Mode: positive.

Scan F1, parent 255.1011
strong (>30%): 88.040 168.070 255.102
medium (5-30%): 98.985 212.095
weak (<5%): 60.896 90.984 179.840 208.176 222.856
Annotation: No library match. Formula: undetermined. Fragments with one fitting formula: 88.040 C3H6NO2+. Eluted at 2030 s.

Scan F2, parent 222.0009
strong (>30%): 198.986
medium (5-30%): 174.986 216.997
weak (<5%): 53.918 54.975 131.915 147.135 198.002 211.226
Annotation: Reads as inorganic or metal-containing ion. Eluted at 1948 s.

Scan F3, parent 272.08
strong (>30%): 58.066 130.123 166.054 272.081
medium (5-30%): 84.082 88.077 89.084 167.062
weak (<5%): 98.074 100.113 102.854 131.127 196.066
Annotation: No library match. Formula: undetermined. Fragments with one fitting formula: 130.123 C7H16NO+, 88.077 C4H10NO+. Eluted at 1907 s.

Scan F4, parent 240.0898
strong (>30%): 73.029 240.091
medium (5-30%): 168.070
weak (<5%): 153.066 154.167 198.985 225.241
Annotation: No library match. Formula: undetermined. Fragments with one fitting formula: 73.029 C3H5O2+. Eluted at 1968 s.

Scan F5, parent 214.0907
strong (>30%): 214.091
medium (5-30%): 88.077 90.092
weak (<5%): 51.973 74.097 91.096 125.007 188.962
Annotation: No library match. Formula: undetermined. Fragments with one fitting formula: 90.092 C4H12NO+, 88.077 C4H10NO+, 74.097 C4H12N+. Eluted at 1874 s.

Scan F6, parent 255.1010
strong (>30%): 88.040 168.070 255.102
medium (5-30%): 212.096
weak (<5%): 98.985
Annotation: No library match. Formula: undetermined. Fragments with one fitting formula: 88.040 C3H6NO2+. Eluted at 1903 s.

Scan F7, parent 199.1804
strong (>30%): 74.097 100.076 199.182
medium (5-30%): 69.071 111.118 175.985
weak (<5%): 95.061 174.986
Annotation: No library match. Formula: undetermined. Fragments with one fitting formula: 111.118 C8H15+, 100.076 C5H10NO+. Eluted at 1892 s.

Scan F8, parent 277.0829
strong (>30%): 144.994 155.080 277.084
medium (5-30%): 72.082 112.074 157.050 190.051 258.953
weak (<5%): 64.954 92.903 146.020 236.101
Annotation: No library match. Formula: undetermined. Fragments with one fitting formula: 157.050 C7H9O4+, 72.082 C4H10N+. Eluted at 1885 s.

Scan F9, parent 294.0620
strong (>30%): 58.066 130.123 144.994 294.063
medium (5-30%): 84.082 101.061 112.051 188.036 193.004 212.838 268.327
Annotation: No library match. Formula: undetermined. Fragments with one fitting formula: 112.051 C4H6N3O+, 84.082 C5H10N+. Commonly read as 84.082 (lysine or pipecolate immonium), though other structures fit. Eluted at 1947 s.

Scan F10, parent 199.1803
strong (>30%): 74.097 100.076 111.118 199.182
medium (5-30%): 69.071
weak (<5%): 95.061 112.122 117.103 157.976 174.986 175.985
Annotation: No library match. Formula: undetermined. Fragments with one fitting formula: 111.118 C8H15+, 100.076 C5H10NO+, 74.097 C4H12N+. Eluted at 1956 s.

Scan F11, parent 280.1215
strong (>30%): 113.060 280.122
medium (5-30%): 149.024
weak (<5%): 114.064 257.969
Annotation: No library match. Formula: undetermined. Fragments with one fitting formula: 113.060 C6H9O2+. Eluted at 1877 s.

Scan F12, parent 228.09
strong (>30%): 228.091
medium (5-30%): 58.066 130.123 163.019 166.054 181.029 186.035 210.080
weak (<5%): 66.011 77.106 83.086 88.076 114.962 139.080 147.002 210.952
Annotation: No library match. Formula: undetermined. Fragments with one fitting formula: 130.123 C7H16NO+, 88.076 C4H10NO+, 83.086 C6H11+. Eluted at 1930 s.

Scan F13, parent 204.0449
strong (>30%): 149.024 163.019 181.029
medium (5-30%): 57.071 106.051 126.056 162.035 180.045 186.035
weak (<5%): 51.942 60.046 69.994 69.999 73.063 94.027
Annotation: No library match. Formula: undetermined. Fragments with one fitting formula: 126.056 C6H8NO2+. Eluted at 2034 s.

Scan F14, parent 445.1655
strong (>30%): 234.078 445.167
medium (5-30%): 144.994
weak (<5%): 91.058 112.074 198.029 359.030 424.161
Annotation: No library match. Formula: undetermined. Eluted at 1973 s.

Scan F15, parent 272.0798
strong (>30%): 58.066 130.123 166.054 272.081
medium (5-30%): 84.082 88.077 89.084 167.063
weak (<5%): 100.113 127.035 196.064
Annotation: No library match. Formula: undetermined. Fragments with one fitting formula: 130.123 C7H16NO+, 88.077 C4H10NO+, 84.082 C5H10N+. Eluted at 1886 s.

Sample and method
Organism: Sphingomonas_sp
Mass spectrometer: Q Exactive
Preparation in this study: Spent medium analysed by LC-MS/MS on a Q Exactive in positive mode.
Sample metadata: treatment: bacterial isolate incubation in plant exudates; strain: URHD0057; material: spent medium; method: Q Exactive, positive mode, LC-MS/MS
Study: Avena isolates exudates uptake
